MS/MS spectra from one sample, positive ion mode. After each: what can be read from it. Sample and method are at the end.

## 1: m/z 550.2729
147.0761 999 [C5H11N2O3+]
130.0495 577 [C5H8NO3+]
86.0963 401 [C5H12N+]
197.1277 300 [C10H17N2O2+]
84.0444 290 [C4H6NO+]
128.1068 269 [C7H14NO+]
256.1648 145 [C12H22N3O3+]
370.2092 142 [C16H28N5O5+]
196.1444 141 [C10H18N3O+]
221.1277 137 [C12H17N2O2+]
249.1227 122 [C13H17N2O3+]
340.1866 108 [C16H26N3O5+]
242.1502 92 [C11H20N3O3+]
101.0710 91 [C4H9N2O+]
500.8214 86
260.1588 84
284.1606 83 [C13H22N3O4+]
214.1541 81 [C10H20N3O2+]
What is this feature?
Ion formula probably C22H40N5O11+. (p = 0.59). Elutes at 0.8 min.

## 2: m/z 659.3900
449.2505 999 [C21H33N6O5+]
156.0767 741 [C6H10N3O2+]
659.3881 739 [C32H51N8O7+ (precursor)]
312.1906 439
183.1498 379 [C10H19N2O+]
98.0601 318 [C5H8NO+]
86.0962 291 [C5H12N+]
546.3019 286 [C26H40N7O6+]
195.1127 257 [C10H15N2O2+]
211.1439 246 [C11H19N2O2+]
126.0548 242 [C6H8NO2+]
294.1801 183
352.1985 175 [C16H26N5O4+]
215.1389 153 [C10H19N2O3+]
110.0712 150 [C5H8N3+]
391.2304 129 [C15H31N6O6+]
504.3177 87 [C26H42N5O5+]
255.1453 86 [C11H19N4O3+]
Identity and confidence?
Likely formula C32H50N8O7 ([M+H]+, ion C32H51N8O7+). (p = 0.85). Elutes at 0.6 min.
Structure candidates for C32H50N8O7 [M+H]+, most likely first: 8% CC(C)CC(N)C(=O)N1CCCC1C(=O)N1CCCC1C(=O)N1CCCC1C(=O)NC(C(=O)NC(Cc1cnc[nH]1)C(=O)O)C(C)C (in silico) | 4% CCC(C)C(N)C(=O)N1CCCC1C(=O)N1CCCC1C(=O)N1CCCC1C(=O)NC(C(=O)NC(Cc1cnc[nH]1)C(=O)O)C(C)C (in silico) | 88% something else

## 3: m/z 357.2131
244.1289 999 [C10H18N3O4+]
147.0763 406 [C5H11N2O3+]
357.2135 213 [C16H29N4O5+ (precursor)]
86.0964 186 [C5H12N+]
183.1491 143 [C10H19N2O+]
211.1440 131 [C11H19N2O2+]
130.0499 107 [C5H8NO3+]
227.1029 76 [C10H15N2O4+]
242.1497 36
84.0443 23
98.0599 23
131.1177 22
101.0707 21
Identity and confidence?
[M+H]+ of C16H28N4O5; a weak lead is Ile-Pro-Gln, CCC(C)C(N)C(=O)N1CCCC1C(=O)NC(CCC(N)=O)C(=O)O or something close to it. (p = 0.50). Elutes at 1.1 min.
Structure candidates for C16H28N4O5 [M+H]+, most likely first: 12% Ile-Pro-Gln, CCC(C)C(N)C(=O)N1CCCC1C(=O)NC(CCC(N)=O)C(=O)O | 12% Leu-Pro-Gln, CC(C)CC(N)C(=O)N1CCCC1C(=O)NC(CCC(N)=O)C(=O)O | 76% something else

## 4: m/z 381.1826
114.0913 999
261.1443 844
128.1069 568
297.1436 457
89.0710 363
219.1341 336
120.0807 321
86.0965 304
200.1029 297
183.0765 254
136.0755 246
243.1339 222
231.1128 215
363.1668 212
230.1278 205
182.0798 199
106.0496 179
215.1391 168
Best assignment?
Low-mass fragments fit 120.0807 C8H10N+, 106.0496 C3H8NO3+, 89.0710 C3H9N2O+, 86.0965 C5H12N+. Elutes at 0.8 min.

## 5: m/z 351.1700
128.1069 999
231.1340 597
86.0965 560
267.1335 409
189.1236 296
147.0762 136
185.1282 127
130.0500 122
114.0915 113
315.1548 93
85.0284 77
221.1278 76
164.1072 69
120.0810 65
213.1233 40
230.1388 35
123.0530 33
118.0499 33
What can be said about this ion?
Low-mass fragments fit 164.1072 C10H14NO+, 147.0762 C5H11N2O3+, 130.0500 C5H8NO3+, 120.0810 C8H10N+, 114.0915 C6H12NO+, 86.0965 C5H12N+, 85.0284 C4H5O2+. Tentative formulas, best first: C13H27N4O5S+ 0.20. Elutes at 0.8 min.

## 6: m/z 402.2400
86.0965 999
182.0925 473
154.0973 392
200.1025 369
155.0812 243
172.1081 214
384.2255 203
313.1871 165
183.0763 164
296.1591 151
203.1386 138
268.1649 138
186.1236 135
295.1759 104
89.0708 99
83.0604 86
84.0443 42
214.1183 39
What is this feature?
Low-mass fragments fit 154.0973 C7H12N3O+, 89.0708 C3H9N2O+, 86.0965 C5H12N+, 83.0604 C4H7N2+. Tentative formulas, best first: C22H32N3O4+ 0.21. Elutes at 1.0 min.

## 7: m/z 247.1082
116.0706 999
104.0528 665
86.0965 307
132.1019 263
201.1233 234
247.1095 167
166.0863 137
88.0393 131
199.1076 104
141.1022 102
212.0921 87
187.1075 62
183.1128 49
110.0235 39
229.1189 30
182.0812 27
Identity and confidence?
Low-mass fragments fit 88.0393 C3H6NO2+. Elutes at 0.8 min.

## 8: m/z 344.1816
116.0706 999 [C5H10NO2+]
201.1231 471 [C9H17N2O3+]
229.1187 329 [C10H17N2O4+]
213.1234 192 [C10H17N2O3+]
102.0549 141 [C4H8NO2+]
104.0528 138
227.1028 115 [C10H15N2O4+]
181.0970 114 [C9H13N2O2+]
201.1057 66
209.0919 59 [C10H13N2O3+]
118.0862 51 [C5H12NO2+]
183.1128 50 [C9H15N2O2+]
84.0444 49 [C4H6NO+]
229.0996 44
183.1489 42 [C10H19N2O+]
231.1161 27
86.0966 25
Identity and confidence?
[M+H]+ of C15H25N3O6; a weak lead is Val-Glu-Pro, CC(C)C(N)C(=O)NC(CCC(=O)O)C(=O)N1CCCC1C(=O)O or something close to it. Class: Carboxylic acids and derivatives. (p = 0.62). Elutes at 0.6 min.
Structure candidates for C15H25N3O6 [M+H]+, most likely first: 62% Val-Glu-Pro, CC(C)C(N)C(=O)NC(CCC(=O)O)C(=O)N1CCCC1C(=O)O | 7% Glu-Val-Pro, CC(C)C(NC(=O)C(N)CCC(=O)O)C(=O)N1CCCC1C(=O)O | 31% something else

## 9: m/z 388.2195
240.0979 999 [C10H14N3O4+]
129.0658 952 [C5H9N2O2+]
370.2085 947 [C16H28N5O5+]
84.0445 913 [C4H6NO+]
86.0965 750 [C5H12N+]
128.0817 489 [C5H10N3O+]
211.1190 415 [C9H15N4O2+]
239.1138 398 [C10H15N4O3+]
186.0873 394 [C7H12N3O3+]
83.0604 370 [C4H7N2+]
132.1020 349 [C6H14NO2+]
212.1030 313 [C9H14N3O3+]
243.1337 290 [C11H19N2O4+]
197.1285 283 [C10H17N2O2+]
257.1247 266 [C10H17N4O4+]
101.0709 187 [C4H9N2O+]
353.1818 160 [C16H25N4O5+]
195.0759 158 [C9H11N2O3+]
Which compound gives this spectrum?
[M+H]+ of C16H29N5O6; a weak lead is Gln-Gln-Ile, CCC(C)C(NC(=O)C(CCC(N)=O)NC(=O)C(N)CCC(N)=O)C(=O)O or something close to it. (p = 0.51). Elutes at 1.0 min.
Structure candidates for C16H29N5O6 [M+H]+, most likely first: 28% Gln-Gln-Leu, CC(C)CC(NC(=O)C(CCC(N)=O)NC(=O)C(N)CCC(N)=O)C(=O)O | 15% Gln-Gln-Ile, CCC(C)C(NC(=O)C(CCC(N)=O)NC(=O)C(N)CCC(N)=O)C(=O)O | 57% something else

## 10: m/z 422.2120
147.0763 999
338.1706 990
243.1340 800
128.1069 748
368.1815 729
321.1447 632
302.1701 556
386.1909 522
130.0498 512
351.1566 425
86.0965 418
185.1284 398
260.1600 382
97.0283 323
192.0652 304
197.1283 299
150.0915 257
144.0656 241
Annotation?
Neutral losses: 2 H2O to 386.1909, 3 H2O to 368.1815, C6H10O5 to 260.1600. Low-mass fragments fit 150.0915 C9H12NO+, 147.0763 C5H11N2O3+, 144.0656 C6H10NO3+, 130.0498 C5H8NO3+, 86.0965 C5H12N+. Tentative formulas, best first: C17H32N3O9+ 0.21. Elutes at 0.7 min.

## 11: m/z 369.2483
83.0492 999 [C5H7O+]
141.0913 300 [C8H13O2+]
127.0753 151 [C7H11O2+]
85.0650 117 [C5H9O+]
81.0702 101 [C6H9+]
101.0596 86 [C5H9O2+]
87.0441 86 [C4H7O2+]
210.9073 76
What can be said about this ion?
Likely formula C17H36O8 ([M+H]+, ion C17H37O8+). (p = 0.83). Elutes at 0.4 min.
Structure candidates for C17H36O8 [M+H]+, most likely first: 30% pentaerythritol propoxylate (5/4 PO/OH), CC(O)COCC(COCC(C)O)(COCC(C)O)COCC(C)O | 14% OCCCOCC(COCCCO)(COCCCO)COCCCO | 4% COCCOCC(COCCOC)(COCCOC)COCCOC | 3% CC(CO)OCC(COC(C)CO)(COC(C)CO)COC(C)CO | 49% something else

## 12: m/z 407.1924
244.1291 999 [C10H18N3O4+]
389.1819 674 [C19H25N4O5+]
182.0813 601 [C9H12NO3+]
136.0757 588 [C8H10NO+]
181.0971 567 [C9H13N2O2+]
147.0765 534 [C5H11N2O3+]
208.1081 465 [C10H14N3O2+]
209.0919 411 [C10H13N2O3+]
180.1131 373 [C9H14N3O+]
83.0606 283 [C4H7N2+]
165.0548 259 [C9H9O3+]
261.1230 190 [C14H17N2O3+]
130.0495 177 [C5H8NO3+]
233.1280 170 [C13H17N2O2+]
407.1934 162 [C19H27N4O6+ (precursor)]
84.0445 122 [C4H6NO+]
227.1030 97 [C10H15N2O4+]
226.1187 58 [C10H16N3O3+]
Best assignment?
[M+H]+ of C19H26N4O6; a weak lead is Gln-Pro-Tyr, NC(=O)CCC(N)C(=O)N1CCCC1C(=O)NC(Cc1ccc(O)cc1)C(=O)O or something close to it. (p = 0.64). Elutes at 0.9 min.
Structure candidates for C19H26N4O6 [M+H]+, most likely first: 64% Gln-Pro-Tyr, NC(=O)CCC(N)C(=O)N1CCCC1C(=O)NC(Cc1ccc(O)cc1)C(=O)O | 36% something else

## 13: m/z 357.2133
244.1290 999 [C10H18N3O4+]
147.0763 420 [C5H11N2O3+]
357.2133 226 [C16H29N4O5+ (precursor)]
211.1441 136 [C11H19N2O2+]
183.1491 135 [C10H19N2O+]
130.0498 121 [C5H8NO3+]
86.0964 98 [C5H12N+]
227.1026 83 [C10H15N2O4+]
84.0444 25
101.0709 24
98.0599 22
What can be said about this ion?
[M+H]+ of C16H28N4O5; a weak lead is Ile-Pro-Gln, CCC(C)C(N)C(=O)N1CCCC1C(=O)NC(CCC(N)=O)C(=O)O or something close to it. (p = 0.53). Elutes at 1.0 min.
Structure candidates for C16H28N4O5 [M+H]+, most likely first: 38% Ile-Pro-Gln, CCC(C)C(N)C(=O)N1CCCC1C(=O)NC(CCC(N)=O)C(=O)O | 20% Leu-Pro-Gln, CC(C)CC(N)C(=O)N1CCCC1C(=O)NC(CCC(N)=O)C(=O)O | 42% something else

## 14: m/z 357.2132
244.1289 999 [C10H18N3O4+]
147.0763 436 [C5H11N2O3+]
357.2131 230 [C16H29N4O5+ (precursor)]
183.1491 146 [C10H19N2O+]
211.1441 129 [C11H19N2O2+]
130.0498 125 [C5H8NO3+]
86.0964 99 [C5H12N+]
227.1026 85 [C10H15N2O4+]
84.0443 28
98.0599 27
101.0708 22
Best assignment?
[M+H]+ of C16H28N4O5; a weak lead is Ile-Pro-Gln, CCC(C)C(N)C(=O)N1CCCC1C(=O)NC(CCC(N)=O)C(=O)O or something close to it. (p = 0.53). Elutes at 0.9 min.
Structure candidates for C16H28N4O5 [M+H]+, most likely first: 38% Ile-Pro-Gln, CCC(C)C(N)C(=O)N1CCCC1C(=O)NC(CCC(N)=O)C(=O)O | 20% Leu-Pro-Gln, CC(C)CC(N)C(=O)N1CCCC1C(=O)NC(CCC(N)=O)C(=O)O | 42% something else

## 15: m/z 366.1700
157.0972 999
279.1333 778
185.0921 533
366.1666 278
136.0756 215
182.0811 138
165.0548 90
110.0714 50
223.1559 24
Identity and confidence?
Tentative formulas, best first: C14H28N3O6S+ 0.09. Elutes at 1.0 min.

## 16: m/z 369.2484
83.0492 999 [C5H7O+]
141.0909 304 [C8H13O2+]
127.0751 143 [C7H11O2+]
129.0909 104 [C7H13O2+]
87.0440 102 [C4H7O2+]
85.0651 78 [C5H9O+]
358.9521 73
142.0932 62
114.0571 56
95.0854 51 [C7H11+]
78.8899 50
Identity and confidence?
Likely formula C17H36O8 ([M+H]+, ion C17H37O8+). (p = 0.81). Elutes at 0.1 min.
Structure candidates for C17H36O8 [M+H]+, most likely first: 30% pentaerythritol propoxylate (5/4 PO/OH), CC(O)COCC(COCC(C)O)(COCC(C)O)COCC(C)O | 14% OCCCOCC(COCCCO)(COCCCO)COCCCO | 4% COCCOCC(COCCOC)(COCCOC)COCCOC | 3% CC(CO)OCC(COC(C)CO)(COC(C)CO)COC(C)CO | 49% something else

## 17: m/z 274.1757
157.1336 999 [C8H17N2O+]
86.0965 918 [C5H12N+]
185.1285 267 [C9H17N2O2+]
203.1391 49 [C9H19N2O3+]
161.0920 32
What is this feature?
Likely formula C12H23N3O4 ([M+H]+, ion C12H24N3O4+). Class: Polypeptides. (p = 1.00). Elutes at 0.7 min.
Structure candidates for C12H23N3O4 [M+H]+, most likely first: 13% Ile-Ala-Ala, CCC(C)C(N)C(=O)NC(C)C(=O)NC(C)C(=O)O | 7% Leu-Ala-Ala, CC(C)CC(N)C(=O)NC(C)C(=O)NC(C)C(=O)O | 5% Ala-Ile-Ala, CCC(C)C(NC(=O)C(C)N)C(=O)NC(C)C(=O)O | 3% Ala-Leu-Ala, CC(C)CC(NC(=O)C(C)N)C(=O)NC(C)C(=O)O | 72% something else

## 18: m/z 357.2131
244.1290 999 [C10H18N3O4+]
147.0763 425 [C5H11N2O3+]
357.2134 207 [C16H29N4O5+ (precursor)]
183.1491 129 [C10H19N2O+]
130.0498 117 [C5H8NO3+]
211.1440 114 [C11H19N2O2+]
86.0965 92 [C5H12N+]
227.1026 89 [C10H15N2O4+]
84.0445 28
Which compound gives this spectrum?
[M+H]+ of C16H28N4O5; a weak lead is Ile-Pro-Gln, CCC(C)C(N)C(=O)N1CCCC1C(=O)NC(CCC(N)=O)C(=O)O or something close to it. (p = 0.53). Elutes at 0.8 min.
Structure candidates for C16H28N4O5 [M+H]+, most likely first: 38% Ile-Pro-Gln, CCC(C)C(N)C(=O)N1CCCC1C(=O)NC(CCC(N)=O)C(=O)O | 20% Leu-Pro-Gln, CC(C)CC(N)C(=O)N1CCCC1C(=O)NC(CCC(N)=O)C(=O)O | 42% something else

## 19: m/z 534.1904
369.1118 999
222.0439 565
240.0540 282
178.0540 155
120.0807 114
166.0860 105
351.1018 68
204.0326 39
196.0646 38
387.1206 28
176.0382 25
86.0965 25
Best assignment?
Low-mass fragments fit 120.0807 C8H10N+. Tentative formulas, best first: C25H32N3O8S+ 0.12. Elutes at 0.6 min.

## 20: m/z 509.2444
147.0765 999 [C5H11N2O3+]
130.0498 522 [C5H8NO3+]
86.0966 246 [C5H12N+]
197.1280 168 [C10H17N2O2+]
84.0446 161 [C4H6NO+]
347.1922 89 [C14H27N4O6+]
106.0497 87 [C3H8NO3+]
215.1391 87 [C10H19N2O3+]
173.1281 86 [C8H17N2O2+]
221.1283 84 [C12H17N2O2+]
225.1230 78 [C11H17N2O3+]
85.0284 62 [C4H5O2+]
239.1384 61 [C12H19N2O3+]
389.2019 59
279.1329 57 [C14H19N2O4+]
196.1453 56 [C10H18N3O+]
371.1906 55
281.1495 54 [C14H21N2O4+]
Which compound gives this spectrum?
Ion formula probably C20H37N4O11+. (p = 0.52). Elutes at 0.9 min.

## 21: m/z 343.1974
86.0965 999 [C5H12N+]
228.1342 737 [C10H18N3O3+]
116.0706 595 [C5H10NO2+]
196.0606 310 [C9H10NO4+]
183.1131 278 [C9H15N2O2+]
211.1076 239 [C10H15N2O3+]
230.1132 220 [C9H16N3O4+]
343.1982 128 [C15H27N4O5+ (precursor)]
200.1392 122 [C9H18N3O2+]
226.1187 121 [C10H16N3O3+]
195.0763 113 [C9H11N2O3+]
213.0870 113 [C9H13N2O4+]
171.0763 77 [C7H11N2O3+]
326.1707 77 [C15H24N3O5+]
281.1503 53 [C14H21N2O4+]
229.1189 50 [C10H17N2O4+]
141.1022 32
115.0868 28
Identity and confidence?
[M+H]+ of C15H26N4O5; a weak lead is Leu-Asn-Pro, CC(C)CC(N)C(=O)NC(CC(N)=O)C(=O)N1CCCC1C(=O)O or something close to it. Class: Polypeptides. (p = 0.54). Elutes at 0.9 min.
Structure candidates for C15H26N4O5 [M+H]+, most likely first: 54% Leu-Asn-Pro, CC(C)CC(N)C(=O)NC(CC(N)=O)C(=O)N1CCCC1C(=O)O | 8% Ile-Asn-Pro, CCC(C)C(N)C(=O)NC(CC(N)=O)C(=O)N1CCCC1C(=O)O | 38% something else

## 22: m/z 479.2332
133.0606 999 [C4H9N2O3+]
199.1440 725 [C10H19N2O2+]
86.0965 717 [C5H12N+]
157.1335 442 [C8H17N2O+]
283.1648 423 [C14H23N2O4+]
147.0765 347 [C5H11N2O3+]
86.0600 318 [C4H8NO+]
185.1288 278 [C9H17N2O2+]
227.1386 268 [C11H19N2O3+]
209.1285 235 [C11H17N2O2+]
246.1450 208 [C10H20N3O4+]
395.1934 141 [C18H27N4O6+]
130.0500 138 [C5H8NO3+]
235.1449 126 [C13H19N2O2+]
317.1811 121 [C13H25N4O5+]
188.0920 115 [C8H14NO4+]
87.0554 107 [C3H7N2O+]
128.1068 100 [C7H14NO+]
Best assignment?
Ion formula probably C19H35N4O10+. (p = 0.59). Elutes at 0.8 min.

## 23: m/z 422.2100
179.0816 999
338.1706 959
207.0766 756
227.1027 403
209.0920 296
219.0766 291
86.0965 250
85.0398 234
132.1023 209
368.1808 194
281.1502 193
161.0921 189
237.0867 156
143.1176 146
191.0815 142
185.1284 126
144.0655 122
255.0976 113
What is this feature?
Low-mass fragments fit 161.0921 C6H13N2O3+, 144.0655 C6H10NO3+, 132.1023 C6H14NO2+, 86.0965 C5H12N+, 85.0398 C3H5N2O+. Elutes at 1.1 min.

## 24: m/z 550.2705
147.0764 999 [C5H11N2O3+]
130.0498 417 [C5H8NO3+]
84.0444 277 [C4H6NO+]
86.0965 251 [C5H12N+]
340.1858 152 [C16H26N3O5+]
370.2087 140 [C16H28N5O5+]
196.1438 117 [C10H18N3O+]
197.1285 106 [C10H17N2O2+]
221.1287 102 [C12H17N2O2+]
394.2091 88
260.1599 86 [C11H22N3O4+]
193.1344 78 [C11H17N2O+]
101.0710 77 [C4H9N2O+]
242.1467 74 [C6H20N5O5+]
322.1747 73 [C16H24N3O4+]
195.2302 72
454.1134 70
249.1233 67 [C13H17N2O3+]
What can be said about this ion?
Ion formula probably C22H40N5O11+. (p = 0.59). Elutes at 1.0 min.

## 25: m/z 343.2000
86.0965 999 [C5H12N+]
228.1342 611 [C10H18N3O3+]
116.0705 544 [C5H10NO2+]
196.0604 322 [C9H10NO4+]
183.1127 286 [C9H15N2O2+]
211.1077 218 [C10H15N2O3+]
213.0869 130 [C9H13N2O4+]
195.0764 108 [C9H11N2O3+]
200.1391 96 [C9H18N3O2+]
230.1133 84 [C9H16N3O4+]
326.1715 62 [C15H24N3O5+]
171.0765 59 [C7H11N2O3+]
212.1036 49 [C9H14N3O3+]
281.1491 42 [C14H21N2O4+]
141.1021 41 [C7H13N2O+]
194.0811 38
309.1440 35
138.0910 33
Which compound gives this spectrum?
[M+H]+ of C15H26N4O5; a weak lead is Leu-Asn-Pro, CC(C)CC(N)C(=O)NC(CC(N)=O)C(=O)N1CCCC1C(=O)O or something close to it. Class: Polypeptides. (p = 0.54). Elutes at 1.0 min.
Structure candidates for C15H26N4O5 [M+H]+, most likely first: 54% Leu-Asn-Pro, CC(C)CC(N)C(=O)NC(CC(N)=O)C(=O)N1CCCC1C(=O)O | 8% Ile-Asn-Pro, CCC(C)C(N)C(=O)NC(CC(N)=O)C(=O)N1CCCC1C(=O)O | 38% something else

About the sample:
Species: Zea mays
Instrument: Q-Exactive
Preparation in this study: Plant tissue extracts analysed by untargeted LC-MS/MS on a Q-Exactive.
Material: seed
Treatment: uninoculated control
Time: time point T1
Title: Corn Time Laps II
